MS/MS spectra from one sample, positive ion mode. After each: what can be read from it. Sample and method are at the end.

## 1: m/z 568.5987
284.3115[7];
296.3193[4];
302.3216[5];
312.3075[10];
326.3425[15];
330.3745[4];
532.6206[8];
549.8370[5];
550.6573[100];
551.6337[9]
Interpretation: Ion formula probably C37H78NO2+. tR 23.5 min.

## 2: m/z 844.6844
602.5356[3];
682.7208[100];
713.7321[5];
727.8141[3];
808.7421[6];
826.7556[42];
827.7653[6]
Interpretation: Ion formula probably C48H94NO10+. A better scan would help confirm this. tR 23.1 min.

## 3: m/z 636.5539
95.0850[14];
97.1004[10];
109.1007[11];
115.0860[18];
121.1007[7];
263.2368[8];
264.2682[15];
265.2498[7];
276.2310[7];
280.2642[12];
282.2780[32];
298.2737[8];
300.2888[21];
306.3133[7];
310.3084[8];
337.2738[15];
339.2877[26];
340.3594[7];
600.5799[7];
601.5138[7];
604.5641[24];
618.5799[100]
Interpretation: The ion is C39H74NO5+. tR 22.9 min.

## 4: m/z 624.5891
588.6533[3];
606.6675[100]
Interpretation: Ion formula probably C39H78NO4+. Some main peaks are unassigned, so the spectrum may be mixed. tR 23.3 min.

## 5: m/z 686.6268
95.0851[6] "C7H11+";
97.1007[4];
109.1009[5] "C8H13+";
121.1009[3];
123.1166[3];
252.2683[16] "C17H34N+";
264.2681[44] "C18H34N+";
265.2521[22] "C18H33O+";
282.2787[100] "C18H36NO+";
300.2892[37] "C18H38NO2+";
318.2997[6] "C18H40NO3+";
333.3144[3];
340.2840[6] "C20H38NO3+";
350.3416[4] "C23H44NO+";
351.3256[4];
410.3618[4];
614.5858[4] "C41H76NO2+";
632.5966[25] "C41H78NO3+";
650.6075[46] "C41H80NO4+";
668.6177[57] "C41H82NO5+"
Interpretation: Tentatively the lipid Cer 41:0;O5 (C41H83NO6, [M+H]+). tR 23.5 min.

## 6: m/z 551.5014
95.0850[34] "C7H11+";
97.1006[12] "C7H13+";
109.1008[27] "C8H13+";
111.1164[5] "C8H15+";
123.1165[16] "C9H15+";
125.1320[3] "C9H17+";
137.1322[9] "C10H17+";
151.1477[3] "C11H19+";
165.1635[3] "C12H21+";
221.2258[4] "C16H29+";
239.2365[22] "C16H31O+";
284.2937[1];
495.2644[2];
551.5024[100] "precursor"
Interpretation: The ion is C35H67O4+. Class: Glycerolipids. tR 23.5 min.

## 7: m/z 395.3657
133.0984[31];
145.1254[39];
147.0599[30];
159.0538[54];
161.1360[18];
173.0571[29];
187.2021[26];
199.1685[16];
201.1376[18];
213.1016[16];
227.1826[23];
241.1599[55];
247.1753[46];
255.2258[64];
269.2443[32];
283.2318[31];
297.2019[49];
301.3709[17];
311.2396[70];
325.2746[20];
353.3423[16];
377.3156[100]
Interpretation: Ion formula probably C29H47+. A better scan would help confirm this. Some main peaks are unassigned, so the spectrum may be mixed. tR 23.5 min.

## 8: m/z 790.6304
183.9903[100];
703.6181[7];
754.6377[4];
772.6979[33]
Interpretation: The ion is C44H89NO8P+. A better scan would help confirm this. tR 23.0 min.

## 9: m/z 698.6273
95.0487[4] "C6H7O+";
95.0850[4] "C7H11+";
243.2102[4];
260.2368[5] "C18H30N+";
261.2207[13] "C18H29O+";
266.2473[5] "C17H32NO+";
278.2471[34] "C18H32NO+";
279.2309[7] "C18H31O2+";
282.2784[4] "C18H36NO+";
296.2578[27] "C18H34NO2+";
314.2682[14] "C18H36NO3+";
332.2787[4] "C18H38NO4+";
384.3829[9] "C24H50NO2+";
626.5861[4];
644.5963[8] "C42H78NO3+";
662.6068[45] "C42H80NO4+";
680.6167[100] "C42H82NO5+";
698.6265[5] "precursor"
Interpretation: Ion C42H84NO6+, likely [M+H]+ of C42H83NO6; structure open. tR 23.2 min.

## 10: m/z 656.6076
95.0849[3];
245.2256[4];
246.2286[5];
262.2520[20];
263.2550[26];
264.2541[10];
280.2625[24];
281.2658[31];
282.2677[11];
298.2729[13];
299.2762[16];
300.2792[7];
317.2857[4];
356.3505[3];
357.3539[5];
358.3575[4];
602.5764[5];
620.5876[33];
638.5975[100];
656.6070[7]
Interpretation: Ion formula probably C40H80NO5+. The selected precursor is its M+2 isotope peak. tR 23.5 min.

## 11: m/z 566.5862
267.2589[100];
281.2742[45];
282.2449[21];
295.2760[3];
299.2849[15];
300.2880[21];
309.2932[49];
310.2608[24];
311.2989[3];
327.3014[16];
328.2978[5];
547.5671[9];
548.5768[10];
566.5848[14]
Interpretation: Ion formula probably C37H76NO2+. A better scan would help confirm this. Some main peaks are unassigned, so the spectrum may be mixed. tR 23.1 min.

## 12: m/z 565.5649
281.2328[86];
282.2114[18];
299.2218[27];
309.2776[100] "C20H37O2+";
310.2433[20];
327.2722[33];
547.5297[25]
Interpretation: Tentatively N-[2-(hexadecanoylamino)ethyl]octadecanamide, CCCCCCCCCCCCCCCCCC(=O)NCCNC(=O)CCCCCCCCCCCCCCC or a related isomer (C36H72N2O2, [M+H]+). A better scan would help confirm this. tR 23.3 min.
Possible structures for C36H72N2O2 [M+H]+ (probability): 0.68 N-[2-(hexadecanoylamino)ethyl]octadecanamide, CCCCCCCCCCCCCCCCCC(=O)NCCNC(=O)CCCCCCCCCCCCCCC; 0.32 other

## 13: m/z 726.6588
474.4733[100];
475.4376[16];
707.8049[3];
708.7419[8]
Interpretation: The ion is C44H88NO6+. A better scan would help confirm this. tR 23.1 min.

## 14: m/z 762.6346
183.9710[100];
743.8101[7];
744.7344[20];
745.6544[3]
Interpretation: Ion formula probably C43H89NO7P+. Some main peaks are unassigned, so the spectrum may be mixed. tR 23.4 min.

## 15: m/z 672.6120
95.0849[6] "C7H11+";
97.1006[4];
109.1007[4] "C8H13+";
121.1006[4];
252.2679[17] "C17H34N+";
264.2677[44] "C18H34N+";
265.2517[22] "C18H33O+";
282.2783[100] "C18H36NO+";
300.2886[38] "C18H38NO2+";
318.2991[6] "C18H40NO3+";
319.2988[3];
336.3250[4] "C22H42NO+";
337.3093[4] "C22H41O2+";
340.2833[6] "C20H38NO3+";
396.3453[4];
600.5697[5] "C40H74NO2+";
618.5803[22] "C40H76NO3+";
636.5908[41] "C40H78NO4+";
654.6011[56] "C40H80NO5+"
Interpretation: Tentatively the lipid Cer 40:0;O5 (C40H81NO6, [M+H]+). tR 23.0 min.

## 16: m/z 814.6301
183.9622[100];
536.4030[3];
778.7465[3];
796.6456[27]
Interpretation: Ion formula probably C46H89NO8P+. A better scan would help confirm this. tR 23.2 min.

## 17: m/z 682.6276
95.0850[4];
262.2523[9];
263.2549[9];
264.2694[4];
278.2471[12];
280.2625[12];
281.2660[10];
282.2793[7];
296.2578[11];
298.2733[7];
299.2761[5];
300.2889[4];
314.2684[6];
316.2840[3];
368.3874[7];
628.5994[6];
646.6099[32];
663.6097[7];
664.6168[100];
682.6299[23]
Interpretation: The ion is C42H84NO5+. tR 23.3 min.

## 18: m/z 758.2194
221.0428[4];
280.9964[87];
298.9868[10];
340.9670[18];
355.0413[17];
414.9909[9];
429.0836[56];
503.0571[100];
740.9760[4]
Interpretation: Likely siloxane background ion. A better scan would help confirm this. tR 23.0 min.

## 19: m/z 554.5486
284.2578[24] "C17H34NO2+";
312.2889[100] "C19H38NO2+";
316.3201[14] "C19H42NO2+";
340.3200[5] "C21H42NO2+";
344.3514[3];
536.5386[29] "C35H70NO2+"
Interpretation: Tentatively the lipid Cer 35:0;O2 (C35H71NO3, [M+H]+). tR 23.3 min.

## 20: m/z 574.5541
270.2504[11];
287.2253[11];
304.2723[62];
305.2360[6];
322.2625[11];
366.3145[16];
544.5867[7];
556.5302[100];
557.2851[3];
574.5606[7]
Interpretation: The ion is C38H72NO2+. A better scan would help confirm this. Some main peaks are unassigned, so the spectrum may be mixed. tR 22.9 min.

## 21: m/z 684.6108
95.0849[14] "C7H11+";
97.1005[7] "C7H13+";
109.1007[10] "C8H13+";
119.0850[8] "C9H11+";
121.1007[9] "C9H13+";
123.1164[7] "C9H15+";
133.1006[9] "C10H13+";
245.2257[18] "C18H29+";
250.2523[12] "C17H32N+";
262.2520[90] "C18H32N+";
263.2361[23] "C18H31O+";
280.2625[100] "C18H34NO+";
298.2731[47] "C18H36NO2+";
316.2837[10] "C18H38NO3+";
338.2682[12] "C20H36NO3+";
350.3406[8] "C23H44NO+";
351.3242[7] "C23H43O2+";
410.3615[7] "C25H48NO3+";
612.5692[7] "C41H74NO2+";
630.5801[33] "C41H76NO3+";
648.5900[69] "C41H78NO4+";
666.6013[100] "C41H80NO5+"
Interpretation: Tentatively the lipid Cer 41:1;O5 (C41H81NO6, [M+H]+). tR 23.1 min.

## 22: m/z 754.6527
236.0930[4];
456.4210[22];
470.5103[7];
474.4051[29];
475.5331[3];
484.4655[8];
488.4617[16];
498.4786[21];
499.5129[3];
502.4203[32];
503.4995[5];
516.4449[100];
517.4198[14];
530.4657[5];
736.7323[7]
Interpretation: The ion is C45H88NO7+. A better scan would help confirm this. tR 23.3 min.

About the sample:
Source given for the study: soil microbial community
Mass spectrometer: LTQ Orbitrap Velos Pro
Method: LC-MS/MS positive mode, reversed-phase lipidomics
Time: 90 min after wet-up
Material: arid grassland soil
Treatment: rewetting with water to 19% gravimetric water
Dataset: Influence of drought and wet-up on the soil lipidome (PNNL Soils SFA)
